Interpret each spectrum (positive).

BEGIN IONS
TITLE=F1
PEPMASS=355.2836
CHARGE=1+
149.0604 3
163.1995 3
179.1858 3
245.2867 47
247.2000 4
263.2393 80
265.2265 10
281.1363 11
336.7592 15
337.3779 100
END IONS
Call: Best ion formula, uncertain: C21H39O4+. A better scan would help confirm this. Much of the strong signal is not assigned to this ion. Retention time: 76.0 min. Collision energy 35.

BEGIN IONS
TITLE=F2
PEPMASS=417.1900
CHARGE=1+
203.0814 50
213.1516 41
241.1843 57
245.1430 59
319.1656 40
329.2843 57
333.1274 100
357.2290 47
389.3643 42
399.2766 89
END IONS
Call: Unknown. Retention time: 76.0 min. Collision energy 35.

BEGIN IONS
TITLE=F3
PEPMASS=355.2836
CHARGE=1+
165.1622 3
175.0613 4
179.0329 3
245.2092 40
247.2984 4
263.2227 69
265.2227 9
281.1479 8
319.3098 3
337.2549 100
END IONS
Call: Best ion formula, uncertain: C21H39O4+. A better scan would help confirm this. Retention time: 76.0 min. Collision energy 35.

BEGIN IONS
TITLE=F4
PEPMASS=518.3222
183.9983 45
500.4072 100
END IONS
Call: Best ion formula, uncertain: C26H49NO7P+. A better scan would help confirm this. Much of the strong signal is not assigned to this ion. The spectrum may be mixed. Retention time: 77.1 min. Collision energy 35.

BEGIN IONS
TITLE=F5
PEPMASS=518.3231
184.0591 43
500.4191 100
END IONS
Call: Best ion formula, uncertain: C26H49NO7P+. A better scan would help confirm this. Much of the strong signal is not assigned to this ion. The spectrum may be mixed. Retention time: 77.2 min. Collision energy 35.

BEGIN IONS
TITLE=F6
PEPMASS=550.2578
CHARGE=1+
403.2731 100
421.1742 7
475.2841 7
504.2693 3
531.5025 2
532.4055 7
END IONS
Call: Formula candidates: C27H40N3O7S+ (score 0.10, explains 68%). Retention time: 77.4 min. Collision energy 35.

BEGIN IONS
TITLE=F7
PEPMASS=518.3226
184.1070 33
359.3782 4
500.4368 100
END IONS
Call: Best ion formula, uncertain: C26H49NO7P+. A better scan would help confirm this. Much of the strong signal is not assigned to this ion. The spectrum may be mixed. Retention time: 77.5 min. Collision energy 35.

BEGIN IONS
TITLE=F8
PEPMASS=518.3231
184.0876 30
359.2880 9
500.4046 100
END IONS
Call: Best ion formula, uncertain: C26H49NO7P+. A better scan would help confirm this. Much of the strong signal is not assigned to this ion. The spectrum may be mixed. Retention time: 77.6 min. Collision energy 35.

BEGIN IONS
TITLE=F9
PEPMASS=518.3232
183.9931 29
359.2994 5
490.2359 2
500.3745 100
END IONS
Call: Best ion formula, uncertain: C26H49NO7P+. A better scan would help confirm this. Much of the strong signal is not assigned to this ion. The spectrum may be mixed. Retention time: 77.6 min. Collision energy 35.

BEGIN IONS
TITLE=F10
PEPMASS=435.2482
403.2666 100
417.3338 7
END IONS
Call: Formula candidates: C19H41NaO7P+ (score 0.13, explains 57%). Retention time: 77.7 min. Collision energy 35.

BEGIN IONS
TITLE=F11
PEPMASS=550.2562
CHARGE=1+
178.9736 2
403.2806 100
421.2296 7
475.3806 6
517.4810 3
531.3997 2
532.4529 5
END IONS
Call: Formula candidates: C25H41N3NaO7S+ (score 0.09, explains 57%). Retention time: 77.9 min. Collision energy 35.

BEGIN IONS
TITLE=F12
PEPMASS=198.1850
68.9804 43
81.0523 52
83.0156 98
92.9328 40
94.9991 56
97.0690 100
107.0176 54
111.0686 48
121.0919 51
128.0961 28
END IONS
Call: Best ion formula, uncertain: C12H24NO+. Much of the strong signal is not assigned to this ion. Retention time: 77.9 min. Collision energy 35.

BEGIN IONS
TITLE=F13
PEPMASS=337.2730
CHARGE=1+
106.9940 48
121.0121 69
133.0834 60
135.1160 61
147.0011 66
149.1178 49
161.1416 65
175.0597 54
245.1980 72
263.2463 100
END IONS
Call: Best ion formula, uncertain: C21H37O3+. A better scan would help confirm this. Much of the strong signal is not assigned to this ion. Retention time: 78.1 min. Collision energy 35.

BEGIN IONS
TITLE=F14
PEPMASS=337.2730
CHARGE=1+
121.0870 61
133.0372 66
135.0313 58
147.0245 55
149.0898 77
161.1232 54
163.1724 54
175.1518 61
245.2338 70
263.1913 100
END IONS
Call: Best ion formula, uncertain: C21H37O3+. A better scan would help confirm this. Much of the strong signal is not assigned to this ion. Retention time: 78.2 min. Collision energy 35.

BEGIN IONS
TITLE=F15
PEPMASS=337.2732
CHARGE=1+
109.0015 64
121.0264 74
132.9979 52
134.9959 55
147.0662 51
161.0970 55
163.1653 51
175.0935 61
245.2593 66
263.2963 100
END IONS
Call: Best ion formula, uncertain: C21H37O3+. A better scan would help confirm this. Much of the strong signal is not assigned to this ion. Retention time: 78.2 min. Collision energy 35.

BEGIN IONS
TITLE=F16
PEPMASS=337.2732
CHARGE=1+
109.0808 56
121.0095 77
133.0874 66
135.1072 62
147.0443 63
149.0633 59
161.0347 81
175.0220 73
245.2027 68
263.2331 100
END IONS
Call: Not annotated. Retention time: 78.4 min. Collision energy 35.

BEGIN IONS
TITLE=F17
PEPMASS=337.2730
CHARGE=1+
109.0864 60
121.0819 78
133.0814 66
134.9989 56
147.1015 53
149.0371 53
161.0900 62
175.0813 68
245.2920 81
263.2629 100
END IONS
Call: Fragments with one fitting formula: 147.1015 C7H15O3+. Retention time: 78.5 min. Collision energy 35.

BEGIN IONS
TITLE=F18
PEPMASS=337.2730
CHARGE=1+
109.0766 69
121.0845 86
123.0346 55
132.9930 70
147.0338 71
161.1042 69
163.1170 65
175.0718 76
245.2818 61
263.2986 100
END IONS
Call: Fragments with one fitting formula: 109.0766 C6H9N2+. Retention time: 78.6 min. Collision energy 35.

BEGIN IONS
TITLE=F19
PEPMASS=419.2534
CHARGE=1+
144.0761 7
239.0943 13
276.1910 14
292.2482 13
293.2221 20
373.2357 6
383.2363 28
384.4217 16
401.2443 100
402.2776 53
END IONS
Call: Losses from the precursor: H2O to 401.2443. Fragments with one fitting formula: 144.0761 C5H10N3O2+. Retention time: 78.6 min. Collision energy 35.

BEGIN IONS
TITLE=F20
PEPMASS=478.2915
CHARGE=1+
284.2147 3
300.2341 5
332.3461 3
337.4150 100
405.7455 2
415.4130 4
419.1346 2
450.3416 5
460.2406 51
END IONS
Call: Best ion formula, uncertain: C23H45NO7P+. A better scan would help confirm this. Much of the strong signal is not assigned to this ion. Retention time: 79.3 min. Collision energy 35.

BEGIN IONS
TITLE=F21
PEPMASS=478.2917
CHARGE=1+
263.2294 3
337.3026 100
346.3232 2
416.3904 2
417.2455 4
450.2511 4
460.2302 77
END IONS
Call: Best ion formula, uncertain: C23H45NO7P+. A better scan would help confirm this. Estimated probability 0.74. Retention time: 79.4 min. Collision energy 35.

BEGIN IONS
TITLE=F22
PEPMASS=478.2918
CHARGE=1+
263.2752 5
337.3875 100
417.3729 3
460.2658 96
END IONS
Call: Best ion formula, uncertain: C23H45NO7P+. A better scan would help confirm this. Much of the strong signal is not assigned to this ion. Retention time: 79.4 min. Collision energy 35.

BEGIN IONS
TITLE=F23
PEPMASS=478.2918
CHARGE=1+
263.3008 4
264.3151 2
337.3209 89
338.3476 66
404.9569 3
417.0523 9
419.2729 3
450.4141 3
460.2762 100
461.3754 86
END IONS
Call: Best ion formula, uncertain: C23H45NO7P+. A better scan would help confirm this. Retention time: 79.4 min. Collision energy 35.

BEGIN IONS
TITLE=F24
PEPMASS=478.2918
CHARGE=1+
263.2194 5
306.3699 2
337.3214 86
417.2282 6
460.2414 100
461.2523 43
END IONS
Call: Best ion formula, uncertain: C23H45NO7P+. A better scan would help confirm this. Retention time: 79.4 min. Collision energy 35.

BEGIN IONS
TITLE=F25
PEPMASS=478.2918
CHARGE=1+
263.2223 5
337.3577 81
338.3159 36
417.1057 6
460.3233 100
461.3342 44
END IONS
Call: Best ion formula, uncertain: C23H45NO7P+. A better scan would help confirm this. Much of the strong signal is not assigned to this ion. Retention time: 79.5 min. Collision energy 35.

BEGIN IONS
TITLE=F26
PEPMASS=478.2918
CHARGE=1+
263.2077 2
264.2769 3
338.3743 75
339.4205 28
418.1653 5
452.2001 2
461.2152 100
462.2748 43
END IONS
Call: Best ion formula, uncertain: C23H45NO7P+. A better scan would help confirm this. Much of the strong signal is not assigned to this ion. Retention time: 79.5 min. Collision energy 35.

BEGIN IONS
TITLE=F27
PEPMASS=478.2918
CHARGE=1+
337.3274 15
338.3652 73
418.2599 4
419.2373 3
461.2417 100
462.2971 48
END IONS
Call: Best ion formula, uncertain: C23H45NO7P+. A better scan would help confirm this. Much of the strong signal is not assigned to this ion. Retention time: 79.5 min. Collision energy 35.

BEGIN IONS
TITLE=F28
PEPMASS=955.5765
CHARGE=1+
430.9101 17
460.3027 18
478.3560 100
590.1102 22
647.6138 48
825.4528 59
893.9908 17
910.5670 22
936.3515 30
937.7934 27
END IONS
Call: Best ion formula, uncertain: C46H89N2O14P2+. Another ion of the same compound would help confirm this. Retention time: 79.6 min. Collision energy 35.

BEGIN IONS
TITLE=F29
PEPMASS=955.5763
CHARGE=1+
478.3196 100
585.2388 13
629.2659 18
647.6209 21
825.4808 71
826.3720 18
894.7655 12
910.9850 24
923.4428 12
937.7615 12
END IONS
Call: Tentatively the lipid LPE 18:2 (C23H44NO7P, [2M+H]+). Another ion of the same compound would help confirm this. Estimated probability 0.64. Retention time: 79.6 min. Collision energy 35.
Fragment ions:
- 478.3196 C24H50NO4P2+
- 647.6209 C38H84N2O3P+

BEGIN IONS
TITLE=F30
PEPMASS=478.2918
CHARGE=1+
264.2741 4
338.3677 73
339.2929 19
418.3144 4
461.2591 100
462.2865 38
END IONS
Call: Best ion formula, uncertain: C23H45NO7P+. A better scan would help confirm this. Retention time: 79.6 min. Collision energy 35.

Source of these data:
Listed for the study as a whole: Petroselinum crispum, blank sample
Mass spectrometer: LTQ-FT (Thermo Fisher Scientific)
Sample metadata: cultivar: Paramount; tissue: root; organism: Petroselinum crispum; treatment: cultivation shelf grown
Title: LC-MS analysis of parsley
